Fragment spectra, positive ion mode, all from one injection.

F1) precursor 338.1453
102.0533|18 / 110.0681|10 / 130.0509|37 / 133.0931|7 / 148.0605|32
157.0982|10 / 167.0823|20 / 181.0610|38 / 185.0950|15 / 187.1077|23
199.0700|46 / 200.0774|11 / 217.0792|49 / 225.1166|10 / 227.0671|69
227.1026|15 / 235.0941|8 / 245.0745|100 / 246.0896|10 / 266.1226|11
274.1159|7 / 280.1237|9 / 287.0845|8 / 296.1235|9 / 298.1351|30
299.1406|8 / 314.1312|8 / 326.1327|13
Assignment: Unknown. RT = 1.1 min

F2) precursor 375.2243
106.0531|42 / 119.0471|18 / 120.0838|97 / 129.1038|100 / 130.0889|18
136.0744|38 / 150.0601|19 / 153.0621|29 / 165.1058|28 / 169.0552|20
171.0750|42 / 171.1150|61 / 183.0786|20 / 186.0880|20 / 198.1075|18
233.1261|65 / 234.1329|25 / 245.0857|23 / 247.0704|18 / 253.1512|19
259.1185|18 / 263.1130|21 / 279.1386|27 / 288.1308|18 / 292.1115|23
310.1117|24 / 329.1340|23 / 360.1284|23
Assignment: Tentative composition C16H31N4O6+. The call may need more than this one scan. RT = 1.3 min

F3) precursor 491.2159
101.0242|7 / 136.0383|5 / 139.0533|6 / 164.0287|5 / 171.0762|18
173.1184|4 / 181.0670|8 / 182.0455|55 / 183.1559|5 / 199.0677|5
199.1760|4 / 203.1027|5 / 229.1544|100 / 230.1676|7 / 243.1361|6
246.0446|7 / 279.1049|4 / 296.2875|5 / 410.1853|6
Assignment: Likely formula C20H34N4O8S ([M+H]+, ion C20H35N4O8S+). (p = 0.89). RT = 1.4 min.
Fragment ions: 101.0242: C4H5O3+ | 164.0287: C7H6N3S+ | 171.0762: C7H11N2O3+ | 173.1184: C9H17O3+ | 182.0455: C8H8NO4+ | 203.1027: C8H15N2O4+ | 229.1544: C11H21N2O3+ | 230.1676: C11H24N3S+ | 246.0446: C9H12NO5S+ | 279.1049: C15H19O3S+ | 410.1853: C17H32NO8S+ loss of C3H3N3

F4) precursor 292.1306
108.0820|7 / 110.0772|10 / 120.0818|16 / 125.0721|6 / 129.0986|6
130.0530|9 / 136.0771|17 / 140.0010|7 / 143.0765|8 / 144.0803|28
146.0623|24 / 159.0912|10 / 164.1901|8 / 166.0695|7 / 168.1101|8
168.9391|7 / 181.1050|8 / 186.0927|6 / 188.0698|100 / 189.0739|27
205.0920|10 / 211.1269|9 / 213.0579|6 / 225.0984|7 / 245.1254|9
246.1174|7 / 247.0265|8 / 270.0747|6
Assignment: Tentative composition C14H18N3O4+. This scan alone may not settle the call. (p = 0.84). RT = 1.5 min.
Fragment ions: 108.0820: C7H10N+ loss of C7H8N2O4 | 120.0818: C8H10N+ loss of C6H8N2O4 | 125.0721: C6H9N2O+ loss of C8H9NO3 | 136.0771: C8H10NO+ loss of C6H8N2O3 | 144.0803: C10H10N+ loss of C4H8N2O4 | 159.0912: C10H11N2+ loss of C4H7NO4 | 186.0927: C12H12NO+ loss of C2H6N2O3 | 188.0698: C11H10NO2+ loss of C3H8N2O2
Structure candidates for C14H17N3O4 [M+H]+, most likely first: NC(CO)C(=O)NC(Cc1c[nH]c2ccccc12)C(=O)O, p=0.27 | not listed, p=0.73

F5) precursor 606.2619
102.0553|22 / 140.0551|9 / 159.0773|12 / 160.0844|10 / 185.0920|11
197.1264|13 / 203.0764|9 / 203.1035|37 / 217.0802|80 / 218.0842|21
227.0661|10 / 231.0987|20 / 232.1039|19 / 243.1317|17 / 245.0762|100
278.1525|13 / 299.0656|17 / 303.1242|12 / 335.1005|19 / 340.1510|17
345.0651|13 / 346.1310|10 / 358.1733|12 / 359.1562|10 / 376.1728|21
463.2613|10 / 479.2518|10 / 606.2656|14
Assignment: Likely formula C24H39N5O13 ([M+H]+, ion C24H40N5O13+). This scan alone may not settle the call. (p = 0.88). RT = 1.5 min.
Fragment ions: 102.0553: C4H8NO2+ | 140.0551: C3H10NO5+ | 159.0773: C6H11N2O3+ | 185.0920: C8H13N2O3+ | 203.0764: C6H11N4O4+ | 203.1035: C8H15N2O4+ | 227.0661: C9H11N2O5+ | 231.0987: C9H15N2O5+ | 232.1039: C7H14N5O4+ | 243.1317: C6H19N4O6+ | 245.0762: C9H13N2O6+ | 299.0656: C15H11N2O5+ | 340.1510: C15H22N3O6+ | 606.2656: C24H40N5O13+ precursor

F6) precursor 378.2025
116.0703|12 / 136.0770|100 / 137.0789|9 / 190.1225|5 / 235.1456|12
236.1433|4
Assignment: [M+H]+ of C19H27N3O5; probably Tyr-Val-Pro, CC(C)C(NC(=O)C(N)Cc1ccc(O)cc1)C(=O)N1CCCC1C(=O)O or a near isomer. (p = 0.74). RT = 1.5 min.
Fragment ions: 116.0703: C5H10NO2+ | 136.0770: C8H10NO+ | 190.1225: C12H16NO+ loss of C7H12N2O4 | 235.1456: C13H19N2O2+ loss of C6H9NO3 | 236.1433: C17H18N+ loss of C2H10N2O5
Structure candidates for C19H27N3O5 [M+H]+, most likely first: Tyr-Val-Pro, CC(C)C(NC(=O)C(N)Cc1ccc(O)cc1)C(=O)N1CCCC1C(=O)O, p=0.74 | not listed, p=0.26

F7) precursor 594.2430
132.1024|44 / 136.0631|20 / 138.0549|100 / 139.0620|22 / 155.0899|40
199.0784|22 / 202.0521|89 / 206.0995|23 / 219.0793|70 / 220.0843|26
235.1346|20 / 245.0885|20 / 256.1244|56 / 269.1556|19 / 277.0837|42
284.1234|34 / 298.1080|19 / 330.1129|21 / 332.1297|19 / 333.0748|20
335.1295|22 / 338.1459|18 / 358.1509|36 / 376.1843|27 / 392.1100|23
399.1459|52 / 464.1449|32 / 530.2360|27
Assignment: Likely formula C23H39N5O11S ([M+H]+, ion C23H40N5O11S+). This scan alone may not settle the call. (p = 0.89). RT = 1.6 min.
Fragment ions: 132.1024: C6H14NO2+ | 138.0549: C7H8NO2+ | 139.0620: C5H7N4O+ | 155.0899: C9H15S+ | 199.0784: C10H15O2S+ | 206.0995: C12H16NS+ | 333.0748: C12H17N2O7S+ | 464.1449: C16H26N5O9S+ loss of C7H14O2

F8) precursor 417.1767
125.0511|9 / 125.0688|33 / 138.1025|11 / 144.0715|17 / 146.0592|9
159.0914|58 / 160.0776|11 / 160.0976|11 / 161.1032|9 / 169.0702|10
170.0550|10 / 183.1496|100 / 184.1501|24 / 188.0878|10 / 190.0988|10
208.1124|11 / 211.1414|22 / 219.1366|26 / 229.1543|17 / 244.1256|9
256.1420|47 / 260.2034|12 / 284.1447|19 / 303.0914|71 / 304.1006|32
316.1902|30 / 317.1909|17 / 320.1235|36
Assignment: [M+H]+ of C20H24N4O6; probably O=C(O)CC(NC(=O)C(Cc1c[nH]c2ccccc12)NC(=O)C1CCCN1)C(=O)O or a near isomer. This scan alone may not settle the call. (p = 0.73). RT = 1.7 min.
Fragment ions: 138.1025: C7H12N3+ | 146.0592: C9H8NO+ | 159.0914: C10H11N2+ | 161.1032: C5H13N4O2+ | 169.0702: C5H13O6+ | 170.0550: C6H8N3O3+ | 183.1496: C10H19N2O+ | 208.1124: C15H14N+ | 320.1235: C15H18N3O5+ loss of C5H7NO
Structure candidates for C20H24N4O6 [M+H]+, most likely first: O=C(O)CC(NC(=O)C(Cc1c[nH]c2ccccc12)NC(=O)C1CCCN1)C(=O)O, p=0.73 | not listed, p=0.27

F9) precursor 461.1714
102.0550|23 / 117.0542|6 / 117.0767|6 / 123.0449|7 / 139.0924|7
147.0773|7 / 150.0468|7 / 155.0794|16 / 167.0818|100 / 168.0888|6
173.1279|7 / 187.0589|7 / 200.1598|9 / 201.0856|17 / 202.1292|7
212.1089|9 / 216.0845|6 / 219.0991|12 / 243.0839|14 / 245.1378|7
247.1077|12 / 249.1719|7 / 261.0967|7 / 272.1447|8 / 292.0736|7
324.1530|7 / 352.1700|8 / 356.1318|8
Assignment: Tentative composition C18H29N4O8S+. This scan alone may not settle the call. (p = 0.64). RT = 1.9 min.
Fragment ions: 102.0550: C4H8NO2+ | 117.0542: C5H9O3+ | 123.0449: C7H7O2+ | 147.0773: C5H11N2O3+ | 167.0818: C8H11N2O2+ | 173.1279: C8H17N2O2+ | 201.0856: C8H13N2O4+ | 219.0991: C8H15N2O5+ | 247.1077: C13H15N2O3+ | 356.1318: C16H22NO8+ loss of C2H7N3S

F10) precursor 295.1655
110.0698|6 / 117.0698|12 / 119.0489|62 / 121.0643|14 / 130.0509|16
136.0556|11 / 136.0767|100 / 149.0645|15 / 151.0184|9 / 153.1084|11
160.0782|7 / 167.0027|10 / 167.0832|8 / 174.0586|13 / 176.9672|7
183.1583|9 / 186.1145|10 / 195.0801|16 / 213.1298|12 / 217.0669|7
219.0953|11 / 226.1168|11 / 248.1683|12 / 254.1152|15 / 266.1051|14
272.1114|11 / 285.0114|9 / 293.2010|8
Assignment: Likely formula C15H22N2O4 ([M+H]+, ion C15H23N2O4+). Class: Carboxylic acids and derivatives. (p = 0.82). RT = 2.0 min.
Fragment ions: 117.0698: C9H9+ loss of C6H14N2O4 | 119.0489: C8H7O+ loss of C7H16N2O3 | 121.0643: C8H9O+ loss of C7H14N2O3 | 130.0509: C5H8NO3+ loss of C10H15NO | 136.0767: C8H10NO+ loss of C7H13NO3 | 195.0801: C14H11O+ loss of CH12N2O3

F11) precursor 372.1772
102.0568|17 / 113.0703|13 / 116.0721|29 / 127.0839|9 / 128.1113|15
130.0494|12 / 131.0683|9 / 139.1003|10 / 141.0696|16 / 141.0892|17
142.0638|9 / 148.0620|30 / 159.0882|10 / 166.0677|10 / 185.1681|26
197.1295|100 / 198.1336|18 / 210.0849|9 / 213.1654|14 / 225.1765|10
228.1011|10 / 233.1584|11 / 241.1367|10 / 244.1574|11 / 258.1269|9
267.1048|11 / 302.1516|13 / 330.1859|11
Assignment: Likely formula C16H25N3O7 ([M+H]+, ion C16H26N3O7+). This scan alone may not settle the call. (p = 0.83). RT = 2.2 min.
Fragment ions: 113.0703: C5H9N2O+ | 116.0721: C5H10NO2+ | 130.0494: C5H8NO3+ | 141.0696: C11H9+ | 197.1295: C10H17N2O2+ loss of C6H9NO5 | 228.1011: C14H14NO2+ loss of C2H12N2O5
Structure candidates for C16H25N3O7 [M+H]+, most likely first: CC(C)CC(NC(=O)C1CCC(=O)N1)C(=O)NC(CCC(=O)O)C(=O)O (in silico), p=0.10 | CCC(C)C(NC(=O)C1CCC(=O)N1)C(=O)NC(CCC(=O)O)C(=O)O (in silico), p=0.03 | not listed, p=0.87

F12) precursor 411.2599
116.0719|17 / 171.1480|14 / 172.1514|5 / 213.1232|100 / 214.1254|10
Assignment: [M+H]+ of C20H34N4O5; a weak lead is CC(C)C(N)C(=O)NC(C(=O)N1CCCC1C(=O)N1CCCC1C(=O)O)C(C)C or something close to it. (p = 0.52). RT = 2.3 min.
Fragment ions: 116.0719: C5H10NO2+ | 171.1480: C9H19N2O+ | 213.1232: C10H17N2O3+ loss of C10H18N2O2
Structure candidates for C20H34N4O5 [M+H]+, most likely first: CC(C)C(N)C(=O)NC(C(=O)N1CCCC1C(=O)N1CCCC1C(=O)O)C(C)C, p=0.44 | not listed, p=0.56

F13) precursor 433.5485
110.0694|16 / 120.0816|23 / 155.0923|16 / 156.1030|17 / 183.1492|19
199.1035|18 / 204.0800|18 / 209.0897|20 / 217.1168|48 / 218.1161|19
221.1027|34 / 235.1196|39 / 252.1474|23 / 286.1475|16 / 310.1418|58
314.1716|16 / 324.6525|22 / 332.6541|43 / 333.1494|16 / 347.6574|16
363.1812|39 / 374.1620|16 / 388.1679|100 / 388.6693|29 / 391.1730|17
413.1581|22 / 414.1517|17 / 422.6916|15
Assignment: Fragments with one fitting formula: 156.1030 C8H14NO2+, 120.0816 C8H10N+. Commonly read as 120.0816 (phenylalanine immonium), though other structures fit. RT = 2.5 min

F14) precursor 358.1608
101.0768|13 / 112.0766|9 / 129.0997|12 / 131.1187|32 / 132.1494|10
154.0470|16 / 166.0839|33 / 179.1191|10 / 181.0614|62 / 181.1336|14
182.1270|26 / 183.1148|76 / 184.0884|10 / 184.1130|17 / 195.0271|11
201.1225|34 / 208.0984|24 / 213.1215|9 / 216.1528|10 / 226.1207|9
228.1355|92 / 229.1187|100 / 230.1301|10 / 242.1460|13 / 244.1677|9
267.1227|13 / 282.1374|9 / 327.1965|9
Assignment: Mass differences fit C5H7NO3 to 229.1187. Fragments with one fitting formula: 132.1494 C6H18N3+, 112.0766 C6H10NO+. RT = 2.5 min

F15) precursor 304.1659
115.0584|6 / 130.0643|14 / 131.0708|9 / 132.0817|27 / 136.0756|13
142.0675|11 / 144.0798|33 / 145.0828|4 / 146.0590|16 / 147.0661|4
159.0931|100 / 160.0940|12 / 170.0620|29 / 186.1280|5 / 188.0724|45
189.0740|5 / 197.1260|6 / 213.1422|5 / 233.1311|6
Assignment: [M+H]+ of C16H21N3O3; a weak lead is tryptophylvaline, CC(C)C(NC(=O)C(N)Cc1c[nH]c2ccccc12)C(=O)O or something close to it. (p = 0.69). RT = 2.5 min.
Fragment ions: 130.0643: C9H8N+ loss of C7H14N2O3 | 131.0708: C6H11O3+ loss of C10H11N3 | 132.0817: C9H10N+ loss of C7H12N2O3 | 136.0756: C8H10NO+ loss of C8H12N2O2 | 144.0798: C10H10N+ loss of C6H12N2O3 | 146.0590: C9H8NO+ loss of C7H14N2O2 | 159.0931: C10H11N2+ loss of C6H11NO3 | 186.1280: C13H16N+ loss of C3H6N2O3
Structure candidates for C16H21N3O3 [M+H]+, most likely first: tryptophylvaline, CC(C)C(NC(=O)C(N)Cc1c[nH]c2ccccc12)C(=O)O, p=0.69 | not listed, p=0.31

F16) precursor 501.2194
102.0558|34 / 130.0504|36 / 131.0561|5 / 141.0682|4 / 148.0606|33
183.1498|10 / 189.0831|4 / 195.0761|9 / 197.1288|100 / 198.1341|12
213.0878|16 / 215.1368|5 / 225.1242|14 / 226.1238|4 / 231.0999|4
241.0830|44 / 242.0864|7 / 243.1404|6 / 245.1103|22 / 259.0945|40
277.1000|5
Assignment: Likely formula C21H32N4O10 ([M+H]+, ion C21H33N4O10+). (p = 0.87). RT = 2.5 min.
Fragment ions: 102.0558: C4H8NO2+ | 130.0504: C5H8NO3+ | 148.0606: C5H10NO4+ | 183.1498: C10H19N2O+ | 195.0761: C9H11N2O3+ | 197.1288: C10H17N2O2+ | 213.0878: C9H13N2O4+ | 225.1242: C11H17N2O3+ | 226.1238: C15H16NO+ | 241.0830: C10H13N2O5+ | 245.1103: C5H17N4O7+ | 259.0945: C10H15N2O6+ | 277.1000: C5H17N4O9+
Structure candidates for C21H32N4O10 [M+H]+, most likely first: CC(C)CC(NC(=O)C1CCC(=O)N1)C(=O)NC(CCC(=O)O)C(=O)NC(CCC(=O)O)C(=O)O (in silico), p=0.08 | CCC(C)C(NC(=O)C1CCC(=O)N1)C(=O)NC(CCC(=O)O)C(=O)NC(CCC(=O)O)C(=O)O (in silico), p=0.07 | not listed, p=0.85

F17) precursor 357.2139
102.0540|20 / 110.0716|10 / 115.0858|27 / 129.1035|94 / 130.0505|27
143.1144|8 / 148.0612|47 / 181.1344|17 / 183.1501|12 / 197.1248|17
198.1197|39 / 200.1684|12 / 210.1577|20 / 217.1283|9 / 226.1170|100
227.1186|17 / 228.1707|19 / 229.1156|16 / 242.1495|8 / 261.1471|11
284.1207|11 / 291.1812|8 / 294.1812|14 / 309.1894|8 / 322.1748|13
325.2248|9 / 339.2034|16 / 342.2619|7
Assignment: Likely formula C16H28N4O5 ([M+H]+, ion C16H29N4O5+). (p = 0.89). RT = 2.6 min.
Fragment ions: 110.0716: C5H8N3+ | 115.0858: C5H11N2O+ | 129.1035: C6H13N2O+ | 130.0505: C5H8NO3+ | 148.0612: C5H10NO4+ | 181.1344: C10H17N2O+ loss of C6H12N2O4 | 183.1501: C10H19N2O+ loss of C6H10N2O4 | 197.1248: C5H17N4O4+ loss of C11H12O | 217.1283: C8H17N4O3+ loss of C8H12O2 | 226.1170: C10H16N3O3+ loss of C6H13NO2 | 228.1707: C11H22N3O2+ loss of C5H7NO3 | 242.1495: C11H20N3O3+ loss of C5H9NO2 | 291.1812: C15H23N4O2+ loss of CH6O3 | 294.1812: C15H24N3O3+ loss of CH5NO2 | 322.1748: C16H24N3O4+ loss of H2O + NH3 | 339.2034: C16H27N4O4+ loss of H2O
Structure candidates for C16H28N4O5 [M+H]+, most likely first: Pro-Gln-Ile, CCC(C)C(NC(=O)C(CCC(N)=O)NC(=O)C1CCCN1)C(=O)O, p=0.16 | not listed, p=0.84

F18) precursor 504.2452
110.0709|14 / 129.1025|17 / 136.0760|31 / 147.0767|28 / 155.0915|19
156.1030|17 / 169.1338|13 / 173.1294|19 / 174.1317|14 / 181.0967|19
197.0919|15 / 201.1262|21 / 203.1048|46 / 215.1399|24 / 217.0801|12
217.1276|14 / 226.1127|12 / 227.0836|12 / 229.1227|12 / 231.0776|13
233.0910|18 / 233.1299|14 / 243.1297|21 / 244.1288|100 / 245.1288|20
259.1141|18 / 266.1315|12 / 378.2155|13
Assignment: Fragments with one fitting formula: 156.1030 C8H14NO2+. RT = 2.6 min

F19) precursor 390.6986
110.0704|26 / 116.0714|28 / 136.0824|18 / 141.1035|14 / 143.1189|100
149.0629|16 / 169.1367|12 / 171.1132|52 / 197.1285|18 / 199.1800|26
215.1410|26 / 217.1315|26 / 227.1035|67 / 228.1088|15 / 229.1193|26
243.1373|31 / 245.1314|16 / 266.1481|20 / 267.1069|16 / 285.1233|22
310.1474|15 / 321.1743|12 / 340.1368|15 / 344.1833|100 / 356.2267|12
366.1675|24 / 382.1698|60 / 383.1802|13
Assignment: Fragments with one fitting formula: 143.1189 C7H15N2O+, 141.1035 C7H13N2O+, 116.0714 C5H10NO2+. RT = 3.5 min

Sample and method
Organism: Vibrio coralliilyticus
Mass spectrometer: maXis
Sample: method: C18 reversed phase, ESI positive, maXis Q-TOF; treatment: monoculture; material: bacterial culture; setting: 28 °C
Title: Metabolomes from O. patagonica - V. mediterranei - V. coralliilyticus co-cultures
MassIVE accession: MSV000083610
